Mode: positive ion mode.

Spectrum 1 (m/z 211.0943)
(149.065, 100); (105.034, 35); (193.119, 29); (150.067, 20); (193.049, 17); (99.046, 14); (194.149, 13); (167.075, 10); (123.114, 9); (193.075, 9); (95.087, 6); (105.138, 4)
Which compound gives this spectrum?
Composition C11H15O4+; not identified further. A better scan would help confirm this. Some main peaks are unassigned, so the spectrum may be mixed. Observed at 128 s.

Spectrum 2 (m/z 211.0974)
(149.062, 100) [C9H9O2+ from *CCOC(=O)c1ccccc1]; (105.035, 52) [C7H5O+ benzoyl]; (96.088, 26); (211.099, 25) [C11H15O4+ precursor]; (115.036, 19); (107.078, 18); (133.083, 16); (193.153, 16); (193.128, 15); (153.070, 14); (123.044, 12) [C7H7O2+ from *OC(=O)c1ccccc1]; (150.063, 10)
What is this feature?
Likely 2-(2-Hydroxyethoxy)ethyl benzoate, O=C(OCCOCCO)c1ccccc1 (C11H14O4, [M+H]+). Likely class: Benzene and substituted derivatives. A better scan would help confirm this. Observed at 151 s.
Possible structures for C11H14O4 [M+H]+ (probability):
- 2-(2-Hydroxyethoxy)ethyl benzoate, O=C(OCCOCCO)c1ccccc1 (70%)
- none of these (30%)

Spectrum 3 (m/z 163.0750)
(163.076, 100) [C10H11O2+ precursor]; (105.035, 70) [C7H5O+ loss of C3H6O]; (144.111, 22); (137.009, 18); (121.072, 11)
Which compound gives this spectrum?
Ion formula probably C10H11O2+. Observed at 205 s.
Possible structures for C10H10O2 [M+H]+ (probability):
- Benzoylacetone, CC(=O)CC(=O)c1ccccc1 (25%)
- Allyl benzoate, C=CCOC(=O)c1ccccc1 (8%)
- [6-(2-methoxyethenyl)cyclohexa-2,4-dien-1-ylidene]methanone, COC=CC1C=CC=CC1=C=O (6%)
- none of these (61%)

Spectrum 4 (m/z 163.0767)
(163.076, 100) [C10H11O2+ precursor]; (105.032, 18) [C7H5O+ loss of C3H6O]; (135.080, 14) [C9H11O+ loss of CO]
Best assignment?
Composition C10H11O2+; not identified further. A better scan would help confirm this. Observed at 121 s.
Possible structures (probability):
- Allyl benzoate, C=CCOC(=O)c1ccccc1 as [M+H]+ (30%)
- Benzoylacetone, CC(=O)CC(=O)c1ccccc1 as [M+H]+ (9%)
- 3-hydroxypropyl benzoate, O=C(OCCCO)c1ccccc1 as [M+H-H2O]+ (5%)
- none of these (56%)

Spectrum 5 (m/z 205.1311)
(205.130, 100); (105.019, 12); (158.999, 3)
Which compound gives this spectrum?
Ion formula probably C10H18N2NaO+. A better scan would help confirm this. Observed at 206 s.

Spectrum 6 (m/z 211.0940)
(149.061, 100) [C9H9O2+ from *CCOC(=O)c1ccccc1]; (211.093, 27); (184.123, 14); (167.076, 12); (113.063, 11); (123.041, 10); (175.108, 10); (166.124, 10); (193.127, 10); (165.079, 9); (150.068, 7); (83.103, 4)
What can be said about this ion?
Likely 2-(2-Hydroxyethoxy)ethyl benzoate, O=C(OCCOCCO)c1ccccc1 (C11H14O4, [M+H]+). Likely class: Benzene and substituted derivatives. A better scan would help confirm this. Observed at 168 s.
Possible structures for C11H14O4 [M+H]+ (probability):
- 2-(2-Hydroxyethoxy)ethyl benzoate, O=C(OCCOCCO)c1ccccc1 (75%)
- none of these (25%)

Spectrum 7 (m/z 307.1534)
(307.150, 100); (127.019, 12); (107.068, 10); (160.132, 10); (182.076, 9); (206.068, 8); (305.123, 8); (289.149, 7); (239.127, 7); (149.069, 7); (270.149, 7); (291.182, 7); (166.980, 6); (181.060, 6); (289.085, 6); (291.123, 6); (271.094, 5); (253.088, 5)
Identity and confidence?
Ion formula probably C15H24NaO5+. Another ion of the same compound would help confirm this. Observed at 170 s.

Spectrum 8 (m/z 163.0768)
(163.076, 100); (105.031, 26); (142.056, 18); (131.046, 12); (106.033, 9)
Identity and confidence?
Composition C10H11O2+; not identified further. A better scan would help confirm this. Observed at 203 s.

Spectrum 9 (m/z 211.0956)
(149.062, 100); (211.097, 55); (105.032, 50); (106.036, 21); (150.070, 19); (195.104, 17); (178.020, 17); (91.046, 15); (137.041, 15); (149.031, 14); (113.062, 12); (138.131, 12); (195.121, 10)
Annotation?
Composition C11H15O4+; not identified further. A better scan would help confirm this. Some main peaks are unassigned, so the spectrum may be mixed. Observed at 163 s.

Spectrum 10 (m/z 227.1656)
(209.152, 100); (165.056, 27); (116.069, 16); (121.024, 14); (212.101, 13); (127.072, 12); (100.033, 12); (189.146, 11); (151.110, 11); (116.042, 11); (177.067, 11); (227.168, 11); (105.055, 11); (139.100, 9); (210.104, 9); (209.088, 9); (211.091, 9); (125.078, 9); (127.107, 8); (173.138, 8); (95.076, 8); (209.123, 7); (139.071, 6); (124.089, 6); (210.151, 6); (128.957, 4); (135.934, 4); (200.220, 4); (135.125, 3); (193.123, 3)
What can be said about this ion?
Ion formula probably C13H23O3+. A better scan would help confirm this. Observed at 167 s.

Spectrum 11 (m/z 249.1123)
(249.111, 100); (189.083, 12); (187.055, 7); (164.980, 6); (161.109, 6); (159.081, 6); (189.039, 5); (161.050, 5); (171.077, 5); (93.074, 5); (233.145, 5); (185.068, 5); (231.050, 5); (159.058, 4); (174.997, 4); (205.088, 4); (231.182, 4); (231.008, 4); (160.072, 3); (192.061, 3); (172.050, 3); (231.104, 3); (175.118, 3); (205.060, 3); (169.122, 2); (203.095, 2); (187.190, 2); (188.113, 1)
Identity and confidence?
Composition C14H17O4+; not identified further. A better scan would help confirm this. Observed at 173 s.

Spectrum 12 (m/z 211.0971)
(149.060, 100) [C9H9O2+ from *CCOC(=O)c1ccccc1]; (105.034, 27) [C7H5O+ benzoyl]; (106.042, 12); (211.095, 9) [C11H15O4+ precursor]; (135.120, 8); (176.108, 7); (115.072, 7); (175.149, 6); (193.108, 6); (193.165, 5); (136.110, 4); (182.098, 4); (165.087, 4)
What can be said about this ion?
Likely 2-(2-Hydroxyethoxy)ethyl benzoate, O=C(OCCOCCO)c1ccccc1 (C11H14O4, [M+H]+). Likely class: Benzene and substituted derivatives. A better scan would help confirm this. Observed at 230 s.
Possible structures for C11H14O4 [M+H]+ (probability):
- 2-(2-Hydroxyethoxy)ethyl benzoate, O=C(OCCOCCO)c1ccccc1 (77%)
- none of these (23%)

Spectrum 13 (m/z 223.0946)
(223.095, 100) [C10H16NaO4+ precursor]; (205.082, 35) [C10H14NaO3+ loss of H2O]; (113.052, 15); (216.971, 12); (204.836, 5)
What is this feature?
Ion formula probably C10H16NaO4+. Another ion of the same compound would help confirm this. Observed at 126 s.

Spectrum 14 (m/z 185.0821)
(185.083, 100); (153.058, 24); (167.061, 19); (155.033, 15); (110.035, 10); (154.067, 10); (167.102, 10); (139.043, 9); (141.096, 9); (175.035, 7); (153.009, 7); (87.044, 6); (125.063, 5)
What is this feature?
Ion formula probably C9H13O4+. Observed at 130 s.

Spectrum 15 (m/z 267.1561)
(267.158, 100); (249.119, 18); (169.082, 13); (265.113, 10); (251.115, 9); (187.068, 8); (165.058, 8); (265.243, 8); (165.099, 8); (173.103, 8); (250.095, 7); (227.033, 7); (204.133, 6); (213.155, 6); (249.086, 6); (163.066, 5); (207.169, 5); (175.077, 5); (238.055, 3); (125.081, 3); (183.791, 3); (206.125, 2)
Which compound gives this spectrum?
Ion formula probably C13H24NaO4+. A better scan would help confirm this. Observed at 165 s.

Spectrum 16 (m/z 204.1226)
(187.096, 100) [C9H15O4+ loss of NH3]; (123.076, 22); (169.083, 16); (182.979, 14); (95.060, 14); (167.078, 12); (187.057, 8); (175.081, 7)
Identity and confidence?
C9H18NO4+; most likely C9H14O4 as [M+NH4]+. No structure assigned. A better scan would help confirm this. Observed at 144 s.

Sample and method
Source given for the study: environmental samples
Instrument: maXis
Material: soil swab near human cadaver
Setting: semi-arid steppe facility
Method: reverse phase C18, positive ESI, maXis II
Treatment: cadaver decomposition
Title: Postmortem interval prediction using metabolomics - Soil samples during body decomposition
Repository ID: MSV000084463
